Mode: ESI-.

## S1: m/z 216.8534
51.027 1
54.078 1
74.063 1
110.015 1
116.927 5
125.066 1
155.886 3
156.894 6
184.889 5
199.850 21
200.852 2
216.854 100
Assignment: Reads as inorganic or metal-containing ion. Eluted at 306 s. CE 21.5.

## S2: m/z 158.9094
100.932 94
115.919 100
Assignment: Reads as inorganic or metal-containing ion. The spectrum may be mixed. Eluted at 298 s. CE 21.5.

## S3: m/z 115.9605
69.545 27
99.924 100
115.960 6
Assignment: Reads as inorganic or metal-containing ion. This scan alone may not settle the call. The spectrum may be mixed. Eluted at 303 s. CE 21.5.

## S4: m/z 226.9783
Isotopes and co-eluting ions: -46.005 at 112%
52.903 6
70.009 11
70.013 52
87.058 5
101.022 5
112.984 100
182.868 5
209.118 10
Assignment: Reads as inorganic or metal-containing ion. This scan alone may not settle the call. Eluted at 299 s. CE 21.5.

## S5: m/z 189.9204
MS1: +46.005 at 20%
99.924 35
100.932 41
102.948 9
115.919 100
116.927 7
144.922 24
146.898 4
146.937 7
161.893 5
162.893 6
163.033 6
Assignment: Reads as inorganic or metal-containing ion. Eluted at 309 s. CE 21.5.

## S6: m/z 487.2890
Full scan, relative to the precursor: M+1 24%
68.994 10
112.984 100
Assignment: Best ion formula, uncertain: C23H44NaO9-. Another ion of the same compound would help confirm this. Eluted at 307 s. CE 21.5.

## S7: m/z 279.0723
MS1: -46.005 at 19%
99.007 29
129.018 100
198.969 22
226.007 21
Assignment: Ion formula C10H15O9-; adduct and structure open. This scan alone may not settle the call. Eluted at 306 s. CE 21.5.

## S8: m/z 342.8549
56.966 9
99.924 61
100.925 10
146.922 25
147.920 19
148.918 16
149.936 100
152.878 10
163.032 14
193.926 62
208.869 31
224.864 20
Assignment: Reads as inorganic or metal-containing ion. Eluted at 304 s. CE 21.5.

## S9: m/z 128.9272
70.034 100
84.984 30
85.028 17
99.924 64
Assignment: Reads as inorganic or metal-containing ion. This scan alone may not settle the call. The spectrum may be mixed. Eluted at 305 s. CE 21.5.

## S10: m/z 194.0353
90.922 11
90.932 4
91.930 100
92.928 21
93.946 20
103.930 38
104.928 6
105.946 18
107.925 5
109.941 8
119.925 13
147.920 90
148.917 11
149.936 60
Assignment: Reads as inorganic or metal-containing ion. The spectrum may be mixed. Eluted at 302 s. CE 21.5.

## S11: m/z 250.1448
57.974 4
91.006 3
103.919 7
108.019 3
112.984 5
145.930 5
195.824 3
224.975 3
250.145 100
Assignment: Reads as inorganic or metal-containing ion. This scan alone may not settle the call. The spectrum may be mixed. Eluted at 300 s. CE 21.5.

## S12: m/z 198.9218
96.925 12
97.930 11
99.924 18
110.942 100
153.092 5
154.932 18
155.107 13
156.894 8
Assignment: Reads as inorganic or metal-containing ion. The spectrum may be mixed. Eluted at 310 s. CE 21.5.

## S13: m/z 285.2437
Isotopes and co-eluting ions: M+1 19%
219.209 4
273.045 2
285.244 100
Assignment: Best ion formula, uncertain: C17H33O3-. This scan alone may not settle the call. Eluted at 305 s. CE 21.5.

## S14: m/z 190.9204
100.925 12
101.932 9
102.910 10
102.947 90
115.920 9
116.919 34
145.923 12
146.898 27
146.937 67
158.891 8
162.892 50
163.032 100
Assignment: Reads as inorganic or metal-containing ion. The spectrum may be mixed. Eluted at 308 s. CE 21.5.

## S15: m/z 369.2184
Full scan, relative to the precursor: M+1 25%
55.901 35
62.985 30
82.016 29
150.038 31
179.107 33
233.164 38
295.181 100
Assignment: Best ion formula, uncertain: C22H29N2O3-. This scan alone may not settle the call. Eluted at 307 s. CE 21.5.

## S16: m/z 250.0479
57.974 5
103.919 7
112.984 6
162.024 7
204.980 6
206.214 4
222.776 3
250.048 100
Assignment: Reads as inorganic or metal-containing ion. The spectrum may be mixed. Eluted at 305 s. CE 21.5.

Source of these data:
Species: Solanum lycopersicum
Mass spectrometer: Thermo Q Exactive Plus Orbitrap
Study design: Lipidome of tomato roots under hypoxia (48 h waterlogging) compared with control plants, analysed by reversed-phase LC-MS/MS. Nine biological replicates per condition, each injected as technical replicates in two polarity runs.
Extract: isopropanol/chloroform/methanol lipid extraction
Method: C30 reversed phase, negative mode
Strain: Moneymaker
Treatment: control (no waterlogging)
Material: roots
Study: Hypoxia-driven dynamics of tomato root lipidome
